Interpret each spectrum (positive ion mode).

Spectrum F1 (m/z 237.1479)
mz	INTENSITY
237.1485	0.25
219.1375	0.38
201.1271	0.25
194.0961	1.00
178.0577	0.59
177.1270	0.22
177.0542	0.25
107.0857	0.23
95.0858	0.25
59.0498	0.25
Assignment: The ion is C14H21O3+. Observed at 9.0 min.
Peak assignments: 59.0498 C3H7O+; 95.0858 C7H11+; 107.0857 C8H11+; 177.1270 C12H17O+ loss of C2H4O2; 201.1271 C14H17O+ loss of 2 H2O; 219.1375 C14H19O2+ loss of H2O; 237.1485 C14H21O3+ (precursor)

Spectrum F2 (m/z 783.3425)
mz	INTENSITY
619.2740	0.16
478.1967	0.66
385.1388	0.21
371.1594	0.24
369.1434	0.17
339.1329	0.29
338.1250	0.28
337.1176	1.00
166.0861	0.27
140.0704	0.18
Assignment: By mass alone: 140.0704 C7H10NO2+. Observed at 9.1 min.

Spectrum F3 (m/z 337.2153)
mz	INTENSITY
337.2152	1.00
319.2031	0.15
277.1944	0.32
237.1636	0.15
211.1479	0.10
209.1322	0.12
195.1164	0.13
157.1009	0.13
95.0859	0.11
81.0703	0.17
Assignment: Precursor loses C2H4O2 to 277.1944. By mass alone: 157.1009 C12H13+, 95.0859 C7H11+, 81.0703 C6H9+. Observed at 9.1 min.

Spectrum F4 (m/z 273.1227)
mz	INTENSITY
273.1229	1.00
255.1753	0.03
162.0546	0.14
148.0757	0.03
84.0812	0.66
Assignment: Ion formula probably C15H17N2O3+. Observed at 9.1 min.
Peak assignments: 84.0812 C5H10N+; 148.0757 C9H10NO+; 162.0546 C9H8NO2+; 273.1229 C15H17N2O3+ (precursor)
Ranked candidates for C15H16N2O3 [M+H]+: N-(2-oxochromen-6-yl)piperidine-2-carboxamide, O=C(Nc1ccc2oc(=O)ccc2c1)C1CCCCN1 (0.07); 1-oxo-2-[(3S)-2-oxoazepan-3-yl]-3H-isoindole-4-carbaldehyde, O=Cc1cccc2c1CN(C1CCCCNC1=O)C2=O (0.04); 4-methyl-2-[(3S)-2-oxoazepan-3-yl]isoindole-1,3-dione, Cc1cccc2c1C(=O)N(C1CCCCNC1=O)C2=O (0.03); none of these (0.86)

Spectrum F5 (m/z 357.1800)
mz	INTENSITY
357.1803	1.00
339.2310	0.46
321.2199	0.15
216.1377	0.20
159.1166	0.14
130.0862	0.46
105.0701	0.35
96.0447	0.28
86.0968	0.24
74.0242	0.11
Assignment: By mass alone: 159.1166 C12H15+, 130.0862 C6H12NO2+, 105.0701 C8H9+, 96.0447 C5H6NO+, 86.0968 C5H12N+. Commonly read as 86.0968 (leucine or isoleucine immonium), though other structures fit. Observed at 9.1 min.

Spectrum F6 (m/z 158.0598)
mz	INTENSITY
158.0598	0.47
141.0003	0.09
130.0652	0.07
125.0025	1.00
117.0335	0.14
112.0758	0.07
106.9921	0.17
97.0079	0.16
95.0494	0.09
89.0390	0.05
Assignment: The ion is C10H8NO+. May be an in-source fragment. Much of the strong signal is not assigned to this ion. Observed at 9.1 min.

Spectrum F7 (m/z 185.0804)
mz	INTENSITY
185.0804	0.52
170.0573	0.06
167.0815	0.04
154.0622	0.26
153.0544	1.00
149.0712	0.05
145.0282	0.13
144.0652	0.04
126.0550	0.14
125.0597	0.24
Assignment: Likely 3,4,5-Trimethoxyphenol, COc1cc(O)cc(OC)c1OC or a close isomer (C9H12O4, [M+H]+). Likely class: Phenols. Observed at 9.1 min.
Peak assignments: 125.0597 C7H9O2+ loss of C2H4O2; 153.0544 C8H9O3+ loss of CH4O; 154.0622 C8H10O3+•; 185.0804 C9H13O4+ (precursor)
Ranked candidates for C9H12O4 [M+H]+: 3,4,5-Trimethoxyphenol, COc1cc(O)cc(OC)c1OC (0.34); 2,4,5-trimethoxyphenol, COc1cc(OC)c(OC)cc1O (0.15); 2,3,5-trimethoxyphenol, COc1cc(O)c(OC)c(OC)c1 (0.04); 2,4,6-Trimethoxyphenol, COc1cc(OC)c(O)c(OC)c1 (0.04); none of these (0.43)

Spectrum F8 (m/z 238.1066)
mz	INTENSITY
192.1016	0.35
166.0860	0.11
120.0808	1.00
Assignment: Tentatively N-lactoyl-phenylalanine, CC(O)C(=O)NC(Cc1ccccc1)C(=O)O (C12H15NO4, [M+H]+). Likely class: Carboxylic acids and derivatives. Observed at 9.1 min.
Peak assignments: 120.0808 C8H10N+; 166.0860 C9H12NO2+ loss of C3H4O2; 192.1016 C11H14NO2+ loss of CH2O2
Ranked candidates for C12H15NO4 [M+H]+: N-lactoyl-phenylalanine, CC(O)C(=O)NC(Cc1ccccc1)C(=O)O (0.59); 3-hydroxypropionyl phenylalanine, O=C(CCO)NC(Cc1ccccc1)C(=O)O (0.07); none of these (0.34)

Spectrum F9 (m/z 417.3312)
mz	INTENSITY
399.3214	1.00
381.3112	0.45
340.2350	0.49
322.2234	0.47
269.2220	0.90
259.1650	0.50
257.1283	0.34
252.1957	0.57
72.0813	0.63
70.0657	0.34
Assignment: Ion formula probably C22H45N2O5+. Observed at 9.2 min.
Peak assignments: 70.0657 C4H8N+; 72.0813 C4H10N+; 259.1650 C12H23N2O4+; 269.2220 C15H29N2O2+; 381.3112 C22H41N2O3+ loss of 2 H2O; 399.3214 C22H43N2O4+ loss of H2O

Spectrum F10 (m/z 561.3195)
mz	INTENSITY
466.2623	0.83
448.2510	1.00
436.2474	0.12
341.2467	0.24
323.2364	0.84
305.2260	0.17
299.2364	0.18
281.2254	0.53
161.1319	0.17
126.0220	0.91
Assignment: Ion formula probably C27H49N2O8S+. Observed at 9.2 min.
Peak assignments: 126.0220 C2H8NO3S+; 161.1319 C12H17+; 281.2254 C21H29+; 299.2364 C21H31O+; 323.2364 C15H35N2O3S+; 448.2510 C25H38NO4S+; 466.2623 C25H40NO5S+ loss of C2H9NO3

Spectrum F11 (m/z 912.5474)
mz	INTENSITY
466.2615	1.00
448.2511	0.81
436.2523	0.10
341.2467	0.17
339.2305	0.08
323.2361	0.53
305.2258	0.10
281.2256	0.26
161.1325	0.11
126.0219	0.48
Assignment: By mass alone: 161.1325 C12H17+. Observed at 9.2 min.

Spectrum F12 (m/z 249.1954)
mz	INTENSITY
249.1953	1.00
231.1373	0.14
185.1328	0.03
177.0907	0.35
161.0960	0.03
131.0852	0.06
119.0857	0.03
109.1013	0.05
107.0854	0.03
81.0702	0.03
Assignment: By mass alone: 131.0852 C10H11+, 119.0857 C9H11+, 109.1013 C8H13+, 107.0854 C8H11+, 81.0702 C6H9+. Observed at 9.2 min.

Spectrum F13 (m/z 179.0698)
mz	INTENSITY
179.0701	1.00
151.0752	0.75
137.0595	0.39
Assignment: Ion C10H11O3+, likely [M+H]+ of C10H10O3; structure open. Observed at 9.2 min.
Peak assignments: 137.0595 C8H9O2+ loss of C2H2O; 151.0752 C9H11O2+ loss of CO; 179.0701 C10H11O3+ (precursor)
Ranked candidates for C10H10O3 [M+H]+: 6-methoxy-2,3-dihydrochromen-4-one, COc1ccc2c(c1)C(=O)CCO2 (0.08); 5-methoxy-3-methyl-3H-1-benzofuran-2-one, COc1ccc2c(c1)C(C)C(=O)O2 (0.04); 4,6-di(ethylidene)cyclohexane-1,2,3-trione, CC=C1CC(=CC)C(=O)C(=O)C1=O (0.04); none of these (0.84)

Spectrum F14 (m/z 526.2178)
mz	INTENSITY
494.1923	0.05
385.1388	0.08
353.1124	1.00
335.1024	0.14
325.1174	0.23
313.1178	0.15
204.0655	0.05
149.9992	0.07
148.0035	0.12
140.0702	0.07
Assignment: Ion formula probably C27H32N3O8+. Observed at 9.2 min.
Peak assignments: 140.0702 C7H10NO2+; 204.0655 C11H10NO3+; 313.1178 C17H17N2O4+; 325.1174 C18H17N2O4+; 335.1024 C19H15N2O4+; 353.1124 C19H17N2O5+; 385.1388 C20H21N2O6+; 494.1923 C26H28N3O7+ loss of CH4O

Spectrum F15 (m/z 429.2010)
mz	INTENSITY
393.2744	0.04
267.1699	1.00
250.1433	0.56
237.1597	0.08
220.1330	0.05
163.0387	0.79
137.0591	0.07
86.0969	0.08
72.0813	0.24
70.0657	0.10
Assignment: Ranked ion formulas (unconfirmed): C23H29N2O6+, score 0.60. The first would be C23H28N2O6 as [M+H]+. Under C23H29N2O6+: main product ions: 267.1699 C14H23N2O3+, 250.1433 C14H20NO3+, 237.1597 C13H21N2O2+, 220.1330 C13H18NO2+, 163.0387 C9H7O3+, 137.0591 C8H9O2+, 86.0969 C5H12N+, 72.0813 C4H10N+, 70.0657 C4H8N+. Observed at 9.2 min.

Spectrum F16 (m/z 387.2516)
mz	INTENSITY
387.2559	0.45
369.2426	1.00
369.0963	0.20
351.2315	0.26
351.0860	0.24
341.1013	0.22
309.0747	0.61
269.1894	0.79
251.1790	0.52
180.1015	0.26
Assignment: Precursor loses H2O to 369.2426, 2 H2O to 351.2315. Observed at 9.3 min.

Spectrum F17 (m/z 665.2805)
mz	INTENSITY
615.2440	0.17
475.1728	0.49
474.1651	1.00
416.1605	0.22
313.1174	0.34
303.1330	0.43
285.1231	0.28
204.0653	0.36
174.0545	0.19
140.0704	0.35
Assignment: Ion formula probably C34H41N4O10+. Observed at 9.3 min.
Peak assignments: 140.0704 C7H10NO2+; 174.0545 C10H8NO2+; 204.0653 C11H10NO3+; 285.1231 C16H17N2O3+; 303.1330 C16H19N2O4+; 313.1174 C17H17N2O4+; 416.1605 C24H22N3O4+; 474.1651 C26H24N3O6+; 475.1728 C26H25N3O6+•; 615.2440 C33H35N4O8+ loss of CH6O2

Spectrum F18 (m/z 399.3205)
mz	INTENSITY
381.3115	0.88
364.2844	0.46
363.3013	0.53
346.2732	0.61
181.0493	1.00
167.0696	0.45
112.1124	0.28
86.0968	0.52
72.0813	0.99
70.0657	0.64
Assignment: Ion formula probably C22H43N2O4+. Observed at 9.3 min.
Peak assignments: 70.0657 C4H8N+; 72.0813 C4H10N+; 86.0968 C5H12N+; 112.1124 C7H14N+; 167.0696 C9H11O3+; 181.0493 C9H9O4+; 346.2732 C22H36NO2+ loss of 2 H2O + NH3; 363.3013 C22H39N2O2+ loss of 2 H2O; 364.2844 C22H38NO3+ loss of H2O + NH3; 381.3115 C22H41N2O3+ loss of H2O

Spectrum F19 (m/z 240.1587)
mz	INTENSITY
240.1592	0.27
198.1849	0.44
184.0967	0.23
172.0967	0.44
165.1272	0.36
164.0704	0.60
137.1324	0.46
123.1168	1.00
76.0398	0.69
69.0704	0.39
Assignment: Ion C13H22NO3+, likely [M+H]+ of C13H21NO3; structure open. Likely class: Carboxylic acids and derivatives. Observed at 9.3 min.
Peak assignments: 69.0704 C5H9+; 76.0398 C2H6NO2+; 123.1168 C9H15+; 137.1324 C10H17+; 165.1272 C11H17O+ loss of C2H5NO2; 172.0967 C8H14NO3+ loss of C5H8; 184.0967 C9H14NO3+ loss of C4H8; 240.1592 C13H22NO3+ (precursor)
Ranked candidates for C13H21NO3 [M+H]+: CC(C)=CCCC(C)=CCC(=O)NCC(=O)O (in silico) (0.10); C=C(C)C(CC=C(C)C)CC(=O)NCC(=O)O (in silico) (0.04); none of these (0.86)

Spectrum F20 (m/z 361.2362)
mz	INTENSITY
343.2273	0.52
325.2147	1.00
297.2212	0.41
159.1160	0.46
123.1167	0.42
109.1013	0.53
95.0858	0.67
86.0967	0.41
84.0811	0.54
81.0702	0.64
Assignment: Precursor loses H2O to 343.2273, 2 H2O to 325.2147, CH2O2 + H2O to 297.2212. By mass alone: 123.1167 C9H15+, 109.1013 C8H13+, 95.0858 C7H11+, 86.0967 C5H12N+, 84.0811 C5H10N+, 81.0702 C6H9+. Commonly read as 86.0967 (leucine or isoleucine immonium), 84.0811 (lysine or pipecolate immonium), though other structures fit. Observed at 9.3 min.

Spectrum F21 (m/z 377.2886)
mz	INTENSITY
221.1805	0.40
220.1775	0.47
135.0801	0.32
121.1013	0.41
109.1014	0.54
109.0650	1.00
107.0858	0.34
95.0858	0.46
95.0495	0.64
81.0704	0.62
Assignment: By mass alone: 135.0801 C9H11O+, 121.1013 C9H13+, 109.1014 C8H13+, 109.0650 C7H9O+, 107.0858 C8H11+, 95.0858 C7H11+, 95.0495 C6H7O+. Observed at 9.3 min.

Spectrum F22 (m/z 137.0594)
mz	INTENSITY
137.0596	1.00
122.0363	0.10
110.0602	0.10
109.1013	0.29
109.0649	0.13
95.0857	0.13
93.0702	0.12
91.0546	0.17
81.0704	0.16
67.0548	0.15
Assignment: Ion C8H9O2+, likely [M+H]+ of C8H8O2; structure open. Observed at 9.3 min.
Peak assignments: 67.0548 C5H7+ loss of C3H2O2; 81.0704 C6H9+ loss of C2O2; 91.0546 C7H7+ loss of CH2O2; 93.0702 C7H9+ loss of CO2; 109.0649 C7H9O+ loss of CO; 122.0363 C7H6O2+•; 137.0596 C8H9O2+ (precursor)

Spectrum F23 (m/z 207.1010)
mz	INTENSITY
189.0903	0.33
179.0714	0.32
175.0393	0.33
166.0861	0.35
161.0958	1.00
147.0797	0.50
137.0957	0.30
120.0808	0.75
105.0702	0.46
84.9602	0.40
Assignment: Precursor loses H2O to 189.0903, CH2O2 to 161.0958, C2H4O2 to 147.0797. By mass alone: 137.0957 C9H13O+, 105.0702 C8H9+. Observed at 9.4 min.

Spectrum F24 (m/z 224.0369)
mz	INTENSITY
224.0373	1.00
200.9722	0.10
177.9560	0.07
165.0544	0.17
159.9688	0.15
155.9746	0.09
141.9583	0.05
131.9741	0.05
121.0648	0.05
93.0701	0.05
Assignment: Likely iron adduct ion: FeC6H17N2OCl+. Observed at 9.4 min.

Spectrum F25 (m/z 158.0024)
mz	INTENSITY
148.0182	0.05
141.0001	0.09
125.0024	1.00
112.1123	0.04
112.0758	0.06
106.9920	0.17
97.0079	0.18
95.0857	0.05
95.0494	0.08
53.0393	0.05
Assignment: No confident match or formula. Observed at 9.4 min.

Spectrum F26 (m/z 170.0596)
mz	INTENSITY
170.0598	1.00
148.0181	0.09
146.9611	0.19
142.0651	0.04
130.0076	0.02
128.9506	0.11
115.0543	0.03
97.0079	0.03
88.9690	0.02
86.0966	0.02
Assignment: The ion is C11H8NO+. Observed at 9.5 min.

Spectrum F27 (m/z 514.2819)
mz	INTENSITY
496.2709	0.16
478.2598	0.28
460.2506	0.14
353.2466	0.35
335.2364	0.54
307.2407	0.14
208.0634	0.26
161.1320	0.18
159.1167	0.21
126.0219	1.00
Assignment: Tentatively 7-oxo-taurodeoxycholate, CC(CCC(=O)NCCS(=O)(=O)O)C1CCC2C3C(=O)CC4CC(O)CCC4(C)C3CC(O)C12C or a related isomer (C26H43NO7S, [M+H]+). Likely class: Steroids and steroid derivatives. Observed at 9.5 min.
Peak assignments: 126.0219 C2H8NO3S+; 159.1167 C12H15+; 161.1320 C12H17+; 208.0634 C7H14NO4S+; 335.2364 C24H31O+; 353.2466 C24H33O2+; 460.2506 C26H38NO4S+ loss of 3 H2O; 496.2709 C26H42NO6S+ loss of H2O
Ranked candidates for C26H43NO7S [M+H]+: 7-oxo-taurodeoxycholate, CC(CCC(=O)NCCS(=O)(=O)O)C1CCC2C3C(=O)CC4CC(O)CCC4(C)C3CC(O)C12C (0.31); none of these (0.69)

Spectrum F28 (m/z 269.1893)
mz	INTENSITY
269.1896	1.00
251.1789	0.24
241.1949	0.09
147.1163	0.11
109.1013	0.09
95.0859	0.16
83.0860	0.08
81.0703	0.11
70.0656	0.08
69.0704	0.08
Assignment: Precursor loses H2O to 251.1789, CO to 241.1949. By mass alone: 147.1163 C11H15+, 109.1013 C8H13+, 95.0859 C7H11+, 81.0703 C6H9+. Observed at 9.5 min.

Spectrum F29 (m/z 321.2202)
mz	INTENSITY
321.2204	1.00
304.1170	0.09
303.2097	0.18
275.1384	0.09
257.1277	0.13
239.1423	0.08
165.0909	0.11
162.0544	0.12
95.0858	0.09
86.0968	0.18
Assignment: Precursor loses H2O to 303.2097. By mass alone: 95.0858 C7H11+, 86.0968 C5H12N+. Commonly read as 86.0968 (leucine or isoleucine immonium), though other structures fit. Observed at 9.5 min.

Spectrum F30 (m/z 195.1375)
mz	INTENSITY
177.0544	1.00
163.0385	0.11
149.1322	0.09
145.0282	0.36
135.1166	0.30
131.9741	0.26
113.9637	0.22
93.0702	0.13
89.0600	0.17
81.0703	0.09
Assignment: The ion is C12H19O2+. Much of the strong signal is not assigned to this ion. Observed at 9.5 min.

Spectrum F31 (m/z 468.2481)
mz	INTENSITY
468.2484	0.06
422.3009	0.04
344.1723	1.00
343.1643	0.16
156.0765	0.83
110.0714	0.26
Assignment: Ion formula probably C26H34N3O5+. The call may need more than this one scan. Observed at 9.5 min.
Peak assignments: 110.0714 C5H8N3+; 156.0765 C6H10N3O2+; 343.1643 C19H23N2O4+; 344.1723 C19H24N2O4+•; 468.2484 C26H34N3O5+ (precursor)

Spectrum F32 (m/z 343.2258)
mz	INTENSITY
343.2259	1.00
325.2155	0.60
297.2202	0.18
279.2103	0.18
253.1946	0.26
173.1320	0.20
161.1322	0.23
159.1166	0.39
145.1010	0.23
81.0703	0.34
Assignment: Precursor loses H2O to 325.2155, CH2O2 to 297.2202, CH2O2 + H2O to 279.2103. By mass alone: 173.1320 C13H17+, 161.1322 C12H17+, 159.1166 C12H15+, 145.1010 C11H13+, 81.0703 C6H9+. Observed at 9.6 min.

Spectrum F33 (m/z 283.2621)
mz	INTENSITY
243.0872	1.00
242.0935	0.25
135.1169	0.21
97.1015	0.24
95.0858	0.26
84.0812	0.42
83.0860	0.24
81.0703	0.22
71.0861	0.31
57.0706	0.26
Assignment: By mass alone: 97.1015 C7H13+, 95.0858 C7H11+, 81.0703 C6H9+. Observed at 9.6 min.

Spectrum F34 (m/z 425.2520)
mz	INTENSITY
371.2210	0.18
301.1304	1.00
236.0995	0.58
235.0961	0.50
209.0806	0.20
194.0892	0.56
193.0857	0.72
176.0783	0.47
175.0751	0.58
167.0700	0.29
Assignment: Precursor loses 3 H2O to 371.2210. Observed at 9.6 min.

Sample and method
Organism: Mus musculus
Treatment: high-fat diet
Title: The effect of Hyperoside in High-fat Fed mus on Metabolism
